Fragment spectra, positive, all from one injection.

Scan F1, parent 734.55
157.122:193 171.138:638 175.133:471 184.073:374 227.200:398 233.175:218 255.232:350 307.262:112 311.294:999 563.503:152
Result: No confident formula. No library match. It comes off at 52.1 min.

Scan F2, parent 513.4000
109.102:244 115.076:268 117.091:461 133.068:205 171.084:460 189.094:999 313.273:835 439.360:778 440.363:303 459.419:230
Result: Small ions: 117.091 C6H13O2+, 115.076 C6H11O2+, 109.102 C8H13+. No confident formula. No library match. It comes off at 52.1 min.

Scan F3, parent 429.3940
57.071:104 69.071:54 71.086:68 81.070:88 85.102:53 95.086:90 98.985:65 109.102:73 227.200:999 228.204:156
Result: Small ions: 109.102 C8H13+, 95.086 C7H11+, 85.102 C6H13+, 81.070 C6H9+, 71.086 C5H11+, 69.071 C5H9+, 57.071 C4H9+. No confident formula. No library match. It comes off at 52.1 min.

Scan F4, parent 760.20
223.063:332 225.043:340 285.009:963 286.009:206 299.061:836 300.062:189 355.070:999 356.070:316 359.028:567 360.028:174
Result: Reads as siloxane background ion. Confidence 0.95. It comes off at 52.1 min.

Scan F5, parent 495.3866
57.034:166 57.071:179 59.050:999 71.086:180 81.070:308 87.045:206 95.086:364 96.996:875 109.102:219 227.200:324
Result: Small ions: 109.102 C8H13+, 95.086 C7H11+, 87.045 C4H7O2+, 81.070 C6H9+, 71.086 C5H11+, 59.050 C3H7O+, 57.071 C4H9+, 57.034 C3H5O+. No confident formula. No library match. It comes off at 52.1 min.

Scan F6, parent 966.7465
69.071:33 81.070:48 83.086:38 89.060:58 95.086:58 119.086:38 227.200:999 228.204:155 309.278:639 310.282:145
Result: Small ions: 95.086 C7H11+, 89.060 C4H9O2+. No confident formula. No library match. It comes off at 52.1 min.

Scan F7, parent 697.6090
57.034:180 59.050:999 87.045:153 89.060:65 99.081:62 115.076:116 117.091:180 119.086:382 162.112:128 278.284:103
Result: Small ions: 119.086 C9H11+, 117.091 C6H13O2+, 115.076 C6H11O2+, 99.081 C6H11O+, 89.060 C4H9O2+, 87.045 C4H7O2+, 59.050 C3H7O+, 57.034 C3H5O+. No confident formula. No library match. It comes off at 52.1 min.

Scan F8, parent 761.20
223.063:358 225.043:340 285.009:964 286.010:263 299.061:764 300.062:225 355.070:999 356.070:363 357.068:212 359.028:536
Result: Reads as siloxane background ion. Confidence 0.95. It comes off at 52.1 min.

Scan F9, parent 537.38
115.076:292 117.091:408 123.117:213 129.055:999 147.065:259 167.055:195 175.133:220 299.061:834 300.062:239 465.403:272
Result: Small ions: 123.117 C9H15+, 117.091 C6H13O2+, 115.076 C6H11O2+. No confident formula. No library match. It comes off at 52.2 min.

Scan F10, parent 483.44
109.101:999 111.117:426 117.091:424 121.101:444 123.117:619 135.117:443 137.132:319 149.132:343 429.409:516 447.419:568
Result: Small ions: 137.132 C10H17+, 135.117 C10H15+, 123.117 C9H15+, 121.101 C9H13+, 111.117 C8H15+, 109.101 C8H13+. No confident formula. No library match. It comes off at 52.2 min.

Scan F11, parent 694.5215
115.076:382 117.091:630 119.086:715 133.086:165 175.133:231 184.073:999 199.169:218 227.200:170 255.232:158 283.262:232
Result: Small ions: 119.086 C9H11+, 115.076 C6H11O2+. No confident formula. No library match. It comes off at 52.2 min.

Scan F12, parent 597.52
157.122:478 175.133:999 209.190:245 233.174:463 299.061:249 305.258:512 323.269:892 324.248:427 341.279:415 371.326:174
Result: No confident formula. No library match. It comes off at 52.2 min.

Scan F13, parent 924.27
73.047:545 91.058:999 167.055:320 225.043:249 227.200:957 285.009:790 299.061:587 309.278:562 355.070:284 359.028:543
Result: Reads as siloxane background ion. Confidence 0.95. It comes off at 52.3 min.

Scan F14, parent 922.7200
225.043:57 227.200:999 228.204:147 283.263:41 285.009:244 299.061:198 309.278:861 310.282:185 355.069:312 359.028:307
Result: Reads as siloxane background ion. Confidence 0.95. It comes off at 52.3 min.

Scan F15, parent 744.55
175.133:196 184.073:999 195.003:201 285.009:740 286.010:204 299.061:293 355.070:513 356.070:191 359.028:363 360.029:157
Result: Reads as siloxane background ion. Confidence 0.95. It comes off at 52.3 min.

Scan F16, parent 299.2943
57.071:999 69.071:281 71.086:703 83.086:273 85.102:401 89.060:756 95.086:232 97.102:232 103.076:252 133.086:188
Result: Small ions: 103.076 C5H11O2+, 97.102 C7H13+, 95.086 C7H11+, 89.060 C4H9O2+, 85.102 C6H13+, 83.086 C6H11+, 71.086 C5H11+, 69.071 C5H9+, 57.071 C4H9+. No confident formula. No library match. It comes off at 52.3 min.

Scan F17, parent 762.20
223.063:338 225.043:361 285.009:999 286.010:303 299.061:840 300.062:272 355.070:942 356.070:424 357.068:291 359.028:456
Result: Reads as siloxane background ion. Confidence 0.95. It comes off at 52.3 min.

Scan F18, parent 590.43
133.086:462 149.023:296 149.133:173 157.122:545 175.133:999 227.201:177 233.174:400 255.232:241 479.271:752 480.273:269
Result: Small ions: 149.133 C11H17+. No confident formula. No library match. It comes off at 52.4 min.

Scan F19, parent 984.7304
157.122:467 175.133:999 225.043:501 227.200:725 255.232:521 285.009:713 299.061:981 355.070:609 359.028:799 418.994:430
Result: Reads as siloxane background ion. Confidence 0.95. It comes off at 52.4 min.

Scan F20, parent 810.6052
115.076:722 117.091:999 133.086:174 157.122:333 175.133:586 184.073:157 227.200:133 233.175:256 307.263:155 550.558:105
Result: Small ions: 117.091 C6H13O2+, 115.076 C6H11O2+. No confident formula. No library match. It comes off at 52.4 min.

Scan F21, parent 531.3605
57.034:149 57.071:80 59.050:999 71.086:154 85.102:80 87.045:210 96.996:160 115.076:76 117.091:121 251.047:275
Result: Small ions: 117.091 C6H13O2+, 115.076 C6H11O2+, 87.045 C4H7O2+, 85.102 C6H13+, 71.086 C5H11+, 59.050 C3H7O+, 57.071 C4H9+, 57.034 C3H5O+. No confident formula. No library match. It comes off at 52.4 min.

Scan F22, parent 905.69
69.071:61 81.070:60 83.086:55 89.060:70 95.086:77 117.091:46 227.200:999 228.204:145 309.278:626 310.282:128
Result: Small ions: 95.086 C7H11+, 89.060 C4H9O2+, 83.086 C6H11+, 81.070 C6H9+, 69.071 C5H9+. No confident formula. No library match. It comes off at 52.5 min.

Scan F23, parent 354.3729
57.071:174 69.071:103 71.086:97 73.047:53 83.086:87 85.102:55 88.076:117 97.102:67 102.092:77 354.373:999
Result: Small ions: 102.092 C5H12NO+, 97.102 C7H13+, 88.076 C4H10NO+, 85.102 C6H13+, 83.086 C6H11+, 71.086 C5H11+, 69.071 C5H9+, 57.071 C4H9+. No confident formula. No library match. It comes off at 52.5 min.

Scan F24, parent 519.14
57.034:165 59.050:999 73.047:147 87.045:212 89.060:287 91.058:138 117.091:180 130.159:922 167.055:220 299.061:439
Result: Reads as siloxane background ion. This scan alone may not settle the call. Confidence 0.92. It comes off at 52.5 min.

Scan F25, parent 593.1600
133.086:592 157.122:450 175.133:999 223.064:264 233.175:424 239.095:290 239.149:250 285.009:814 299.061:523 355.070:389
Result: No confident formula. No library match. It comes off at 52.5 min.

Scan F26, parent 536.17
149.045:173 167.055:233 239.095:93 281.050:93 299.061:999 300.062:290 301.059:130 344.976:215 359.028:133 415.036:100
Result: Reads as siloxane background ion. Confidence 0.95. It comes off at 52.5 min.

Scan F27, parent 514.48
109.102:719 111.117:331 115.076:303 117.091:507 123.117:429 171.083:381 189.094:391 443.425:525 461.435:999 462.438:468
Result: Small ions: 123.117 C9H15+, 115.076 C6H11O2+, 111.117 C8H15+, 109.102 C8H13+. No confident formula. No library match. It comes off at 52.6 min.

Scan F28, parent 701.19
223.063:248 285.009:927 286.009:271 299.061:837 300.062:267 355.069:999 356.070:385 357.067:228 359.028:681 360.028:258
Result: Reads as siloxane background ion. Confidence 0.95. It comes off at 52.6 min.

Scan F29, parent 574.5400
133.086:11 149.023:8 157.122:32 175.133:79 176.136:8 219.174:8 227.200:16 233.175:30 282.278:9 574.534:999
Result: No confident formula. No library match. It comes off at 52.6 min.

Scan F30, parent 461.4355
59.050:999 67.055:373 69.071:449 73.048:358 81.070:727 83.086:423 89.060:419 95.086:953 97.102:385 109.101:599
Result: Small ions: 109.101 C8H13+, 97.102 C7H13+, 95.086 C7H11+, 89.060 C4H9O2+, 83.086 C6H11+, 81.070 C6H9+, 69.071 C5H9+, 67.055 C5H7+, 59.050 C3H7O+. No confident formula. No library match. It comes off at 52.7 min.

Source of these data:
Source: Theonella swinhoei
MS platform: Q Exactive
Preparation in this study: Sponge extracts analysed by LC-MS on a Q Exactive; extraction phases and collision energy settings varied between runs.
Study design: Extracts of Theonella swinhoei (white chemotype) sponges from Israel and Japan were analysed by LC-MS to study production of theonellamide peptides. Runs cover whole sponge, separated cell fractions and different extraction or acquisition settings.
Data set: Theonella swinhoei (white chemotype)
